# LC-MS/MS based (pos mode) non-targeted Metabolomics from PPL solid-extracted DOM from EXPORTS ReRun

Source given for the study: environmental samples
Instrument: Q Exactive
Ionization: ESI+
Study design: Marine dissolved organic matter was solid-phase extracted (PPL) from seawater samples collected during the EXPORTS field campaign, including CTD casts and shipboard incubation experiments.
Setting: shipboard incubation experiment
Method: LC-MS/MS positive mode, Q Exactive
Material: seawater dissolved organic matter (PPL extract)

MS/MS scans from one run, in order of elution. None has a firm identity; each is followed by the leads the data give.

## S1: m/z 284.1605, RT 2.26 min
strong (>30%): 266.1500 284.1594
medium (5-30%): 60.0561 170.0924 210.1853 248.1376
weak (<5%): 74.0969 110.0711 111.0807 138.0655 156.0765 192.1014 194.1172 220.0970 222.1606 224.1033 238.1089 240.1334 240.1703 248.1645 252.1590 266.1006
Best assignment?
Mass differences fit H2O to 266.1500, CO2 to 240.1703. By mass alone: 170.0924 C7H12N3O2+, 111.0807 C7H11O+, 110.0711 C5H8N3+, 74.0969 C4H12N+. No confident formula. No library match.

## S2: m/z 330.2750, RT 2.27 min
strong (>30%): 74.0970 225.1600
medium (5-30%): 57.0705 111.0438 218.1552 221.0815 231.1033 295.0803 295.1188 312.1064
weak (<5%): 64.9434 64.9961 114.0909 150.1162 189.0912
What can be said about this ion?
Best ion formula, uncertain: C17H36N3O3+. This ion alone may not settle the call. Estimated probability 0.73.
Assigned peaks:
114.0909: C6H12NO+
111.0438: C6H7O2+
74.0970: C4H12N+
57.0705: C4H9+

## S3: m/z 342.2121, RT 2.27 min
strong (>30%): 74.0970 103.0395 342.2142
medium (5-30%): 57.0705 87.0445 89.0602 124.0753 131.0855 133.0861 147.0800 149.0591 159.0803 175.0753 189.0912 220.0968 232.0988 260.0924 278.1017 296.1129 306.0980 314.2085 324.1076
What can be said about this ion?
Best ion formula, uncertain: C14H32NO8+. This scan alone may not settle the call. Estimated probability 0.84.
Assigned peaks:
342.2142: C14H32NO8+ precursor
175.0753: C11H11O2+
159.0803: C11H11O+
149.0591: C9H9O2+
147.0800: C10H11O+
133.0861: C6H13O3+
131.0855: C10H11+
103.0395: C4H7O3+
89.0602: C4H9O2+
87.0445: C4H7O2+
57.0705: C4H9+

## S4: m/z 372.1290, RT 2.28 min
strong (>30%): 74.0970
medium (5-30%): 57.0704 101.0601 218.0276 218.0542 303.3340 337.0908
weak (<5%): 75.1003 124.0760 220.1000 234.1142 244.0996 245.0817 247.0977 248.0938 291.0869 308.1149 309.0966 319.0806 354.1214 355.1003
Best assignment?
Best ion formula, uncertain: C16H22NO9+. Estimated probability 0.68.
Assigned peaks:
101.0601: C5H9O2+
74.0970: C4H12N+
57.0704: C4H9+

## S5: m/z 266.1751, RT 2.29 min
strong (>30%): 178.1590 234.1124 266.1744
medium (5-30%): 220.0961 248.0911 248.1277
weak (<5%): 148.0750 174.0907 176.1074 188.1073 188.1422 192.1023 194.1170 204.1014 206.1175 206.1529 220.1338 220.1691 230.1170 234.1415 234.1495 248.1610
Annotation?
Ion formula C15H24NO3+; adduct and structure open.

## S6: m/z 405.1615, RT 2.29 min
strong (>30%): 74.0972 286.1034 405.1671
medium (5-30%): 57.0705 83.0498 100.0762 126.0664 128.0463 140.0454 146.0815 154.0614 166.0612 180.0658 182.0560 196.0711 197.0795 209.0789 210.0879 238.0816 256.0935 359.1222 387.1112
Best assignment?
By mass alone: 166.0612 C7H8N3O2+, 154.0614 C6H8N3O2+, 146.0815 C6H12NO3+, 140.0454 C5H6N3O2+, 126.0664 C5H8N3O+, 100.0762 C5H10NO+, 83.0498 C5H7O+. No confident formula. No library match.

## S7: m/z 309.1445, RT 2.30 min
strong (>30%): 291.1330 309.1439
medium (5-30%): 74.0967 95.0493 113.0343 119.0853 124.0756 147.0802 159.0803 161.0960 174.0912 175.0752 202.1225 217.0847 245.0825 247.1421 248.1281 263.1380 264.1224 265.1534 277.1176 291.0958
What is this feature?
Best ion formula, uncertain: C15H21N2O5+. Estimated probability 0.66.
Assigned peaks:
309.1439: C15H21N2O5+ precursor
248.1281: C14H18NO3+ (loss of CH3NO2)
202.1225: C13H16NO+
175.0752: C11H11O2+
174.0912: C11H12NO+
161.0960: C11H13O+
159.0803: C11H11O+
147.0802: C10H11O+
124.0756: C7H10NO+
119.0853: C9H11+
113.0343: C4H5N2O2+
95.0493: C6H7O+
74.0967: C4H12N+

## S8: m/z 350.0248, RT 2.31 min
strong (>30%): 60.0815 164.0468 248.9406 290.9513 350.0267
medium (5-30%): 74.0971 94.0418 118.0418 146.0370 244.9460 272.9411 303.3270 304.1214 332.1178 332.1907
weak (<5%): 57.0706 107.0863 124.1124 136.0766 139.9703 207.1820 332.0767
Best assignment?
Mass differences fit C3H9N to 290.9513. By mass alone: 74.0971 C4H12N+. No confident formula. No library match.

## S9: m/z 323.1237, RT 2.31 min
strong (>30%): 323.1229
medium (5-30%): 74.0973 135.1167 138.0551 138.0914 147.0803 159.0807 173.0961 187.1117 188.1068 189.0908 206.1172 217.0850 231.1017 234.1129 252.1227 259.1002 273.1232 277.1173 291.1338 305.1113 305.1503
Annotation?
Best ion formula, uncertain: C15H19N2O6+. This scan alone may not settle the call. Estimated probability 0.82.
Assigned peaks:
323.1229: C15H19N2O6+ precursor
252.1227: C13H18NO4+ (loss of C2HNO2)
234.1129: C13H16NO3+ (loss of C2H3NO3)
231.1017: C14H15O3+ (loss of CH4N2O3)
206.1172: C12H16NO2+
189.0908: C12H13O2+
188.1068: C12H14NO+
187.1117: C13H15O+
173.0961: C12H13O+
159.0807: C11H11O+
147.0803: C10H11O+
138.0914: C8H12NO+
138.0551: C7H8NO2+
135.1167: C10H15+
74.0973: C4H12N+

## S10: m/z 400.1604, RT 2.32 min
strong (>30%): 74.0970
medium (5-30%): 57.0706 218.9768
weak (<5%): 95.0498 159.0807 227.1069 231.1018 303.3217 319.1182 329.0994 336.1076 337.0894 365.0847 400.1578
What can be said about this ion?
Best ion formula, uncertain: C18H26NO9+. Estimated probability 0.73.
Assigned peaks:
400.1578: C18H26NO9+ precursor
319.1182: C17H19O6+ (loss of CH7NO3)
74.0970: C4H12N+
57.0706: C4H9+

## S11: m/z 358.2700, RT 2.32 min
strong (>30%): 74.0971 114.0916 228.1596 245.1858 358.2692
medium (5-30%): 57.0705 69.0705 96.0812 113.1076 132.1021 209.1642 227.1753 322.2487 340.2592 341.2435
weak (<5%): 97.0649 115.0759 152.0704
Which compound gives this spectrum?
[M+H]+ of C18H35N3O4; best candidate, uncertain: 6-[6-(6-aminohexanoylamino)hexanoylamino]hexanoic acid, NCCCCCC(=O)NCCCCCC(=O)NCCCCCC(=O)O. Estimated probability 0.70.
Assigned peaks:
358.2692: C18H36N3O4+ precursor
341.2435: C18H33N2O4+ (loss of NH3)
245.1858: C12H25N2O3+
228.1596: C12H22NO3+
227.1753: C12H23N2O2+
132.1021: C6H14NO2+
114.0916: C6H12NO+
113.1076: C6H13N2+
97.0649: C6H9O+
96.0812: C6H10N+
74.0971: C4H12N+
69.0705: C5H9+
57.0705: C4H9+
Candidates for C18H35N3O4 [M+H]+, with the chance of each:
0.70 6-[6-(6-aminohexanoylamino)hexanoylamino]hexanoic acid, NCCCCCC(=O)NCCCCCC(=O)NCCCCCC(=O)O
0.30 none of these

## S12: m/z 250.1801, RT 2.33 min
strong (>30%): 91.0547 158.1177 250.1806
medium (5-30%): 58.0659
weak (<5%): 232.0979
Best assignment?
Likely formula C15H24NO2 ([M]+, ion C15H24NO2+). Estimated probability 0.89.
Assigned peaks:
250.1806: C15H24NO2+ precursor
158.1177: C8H16NO2+ (loss of C7H8)
91.0547: C7H7+
58.0659: C3H8N+
Candidates, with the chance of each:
0.21 C[N+](C)(CCCCCC(=O)O)Cc1ccccc1 as [M]+ (in silico)
0.03 8-(benzylamino)octanoic acid, O=C(O)CCCCCCCNCc1ccccc1 as [M+H]+
0.76 none of these

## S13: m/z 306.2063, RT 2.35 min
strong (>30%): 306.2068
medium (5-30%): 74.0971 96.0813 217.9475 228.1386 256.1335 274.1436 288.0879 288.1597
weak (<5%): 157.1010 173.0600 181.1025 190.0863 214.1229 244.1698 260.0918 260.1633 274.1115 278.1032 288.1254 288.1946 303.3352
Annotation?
Likely formula C18H27NO3 ([M+H]+, ion C18H28NO3+).

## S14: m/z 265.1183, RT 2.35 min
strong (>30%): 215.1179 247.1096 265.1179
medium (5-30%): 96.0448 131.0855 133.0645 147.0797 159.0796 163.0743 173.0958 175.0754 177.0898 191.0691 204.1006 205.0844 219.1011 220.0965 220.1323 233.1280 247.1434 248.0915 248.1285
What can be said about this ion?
Ion formula C13H17N2O4+; adduct and structure open. This scan alone may not settle the call.

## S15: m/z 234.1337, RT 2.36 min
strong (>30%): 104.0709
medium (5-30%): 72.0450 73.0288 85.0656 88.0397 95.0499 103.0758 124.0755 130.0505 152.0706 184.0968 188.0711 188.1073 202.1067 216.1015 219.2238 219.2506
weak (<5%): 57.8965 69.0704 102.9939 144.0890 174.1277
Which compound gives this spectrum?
Likely formula C10H19NO5 ([M+H]+, ion C10H20NO5+). This scan alone may not settle the call. Estimated probability 0.76.
Assigned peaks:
184.0968: C9H14NO3+ (loss of CH6O2)
152.0706: C8H10NO2+ (loss of C2H10O3)
130.0505: C5H8NO3+
124.0755: C7H10NO+
104.0709: C4H10NO2+
103.0758: C5H11O2+
95.0499: C6H7O+
88.0397: C3H6NO2+
85.0656: C5H9O+
73.0288: C3H5O2+
72.0450: C3H6NO+
69.0704: C5H9+
Candidates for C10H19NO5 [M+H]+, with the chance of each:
0.12 Methyl pantothenate, COC(=O)CCNC(=O)C(O)C(C)(C)CO
0.08 Hopantenic acid, CC(C)(CO)C(O)C(=O)NCCCC(=O)O
0.03 COC(=O)C(C)NC(=O)C(O)C(C)(C)CO
0.77 none of these

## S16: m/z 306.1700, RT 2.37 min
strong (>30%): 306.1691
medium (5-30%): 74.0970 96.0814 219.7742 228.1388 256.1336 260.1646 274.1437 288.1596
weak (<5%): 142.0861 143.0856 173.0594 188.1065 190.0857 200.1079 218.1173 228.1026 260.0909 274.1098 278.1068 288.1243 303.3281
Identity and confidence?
Likely formula C17H23NO4 ([M+H]+, ion C17H24NO4+). Estimated probability 0.84.
Assigned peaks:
306.1691: C17H24NO4+ precursor
288.1596: C17H22NO3+ (loss of H2O)
274.1437: C16H20NO3+ (loss of CH4O)
260.1646: C16H22NO2+ (loss of CH2O2)
256.1336: C16H18NO2+ (loss of CH6O2)
228.1388: C15H18NO+ (loss of C2H6O3)
228.1026: C14H14NO2+ (loss of C3H10O2)
218.1173: C13H16NO2+ (loss of C4H8O2)
200.1079: C13H14NO+
188.1065: C12H14NO+
173.0594: C11H9O2+
143.0856: C11H11+
142.0861: C7H12NO2+
96.0814: C6H10N+
74.0970: C4H12N+

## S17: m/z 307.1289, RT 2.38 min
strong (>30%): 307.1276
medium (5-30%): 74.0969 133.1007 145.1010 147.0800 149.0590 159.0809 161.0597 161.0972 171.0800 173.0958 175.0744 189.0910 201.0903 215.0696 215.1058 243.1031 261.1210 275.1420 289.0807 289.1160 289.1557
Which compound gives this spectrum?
By mass alone: 74.0969 C4H12N+. No confident formula. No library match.

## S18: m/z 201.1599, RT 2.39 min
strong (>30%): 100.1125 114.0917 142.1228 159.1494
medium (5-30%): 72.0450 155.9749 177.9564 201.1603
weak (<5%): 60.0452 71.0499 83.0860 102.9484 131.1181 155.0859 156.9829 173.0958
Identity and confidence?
Likely formula C10H20N2O2 ([M+H]+, ion C10H21N2O2+). This scan alone may not settle the call. Estimated probability 0.90.
Assigned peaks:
201.1603: C10H21N2O2+ precursor
159.1494: C8H19N2O+ (loss of C2H2O)
142.1228: C8H16NO+ (loss of C2H5NO)
131.1181: C6H15N2O+ (loss of C4H6O)
114.0917: C6H12NO+ (loss of C4H9NO)
100.1125: C6H14N+
83.0860: C6H11+
72.0450: C3H6NO+

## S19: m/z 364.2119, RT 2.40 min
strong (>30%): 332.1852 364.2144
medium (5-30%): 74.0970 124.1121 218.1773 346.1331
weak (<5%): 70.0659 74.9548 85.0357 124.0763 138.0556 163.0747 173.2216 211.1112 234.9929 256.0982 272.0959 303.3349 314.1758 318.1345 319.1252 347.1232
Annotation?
Best ion formula, uncertain: C20H30NO5+.

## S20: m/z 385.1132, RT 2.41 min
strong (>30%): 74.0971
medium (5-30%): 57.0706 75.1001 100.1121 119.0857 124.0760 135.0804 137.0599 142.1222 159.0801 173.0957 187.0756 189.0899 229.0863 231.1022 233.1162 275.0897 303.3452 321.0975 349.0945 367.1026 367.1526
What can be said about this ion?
Ion formula C17H21O10+; adduct and structure open. This scan alone may not settle the call. Much of the strong signal is not assigned to this ion.

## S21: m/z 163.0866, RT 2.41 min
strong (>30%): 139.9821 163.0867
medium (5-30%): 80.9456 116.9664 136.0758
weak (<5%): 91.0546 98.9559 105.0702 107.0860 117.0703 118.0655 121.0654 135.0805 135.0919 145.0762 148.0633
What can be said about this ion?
Best ion formula, uncertain: C9H11N2O+.

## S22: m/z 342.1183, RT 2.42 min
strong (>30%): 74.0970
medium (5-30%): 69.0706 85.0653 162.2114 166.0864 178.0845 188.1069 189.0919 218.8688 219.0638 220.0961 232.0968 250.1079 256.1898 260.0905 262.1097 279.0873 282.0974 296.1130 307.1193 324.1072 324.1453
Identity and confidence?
Likely formula C15H19NO8 ([M+H]+, ion C15H20NO8+). Estimated probability 0.84.
Assigned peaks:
296.1130: C14H18NO6+ (loss of CH2O2)
282.0974: C13H16NO6+ (loss of C2H4O2)
279.0873: C14H15O6+ (loss of CH5NO2)
250.1079: C13H16NO4+ (loss of C2H4O4)
232.0968: C13H14NO3+
189.0919: C12H13O2+
188.1069: C12H14NO+
166.0864: C9H12NO2+
85.0653: C5H9O+
74.0970: C4H12N+
69.0706: C5H9+
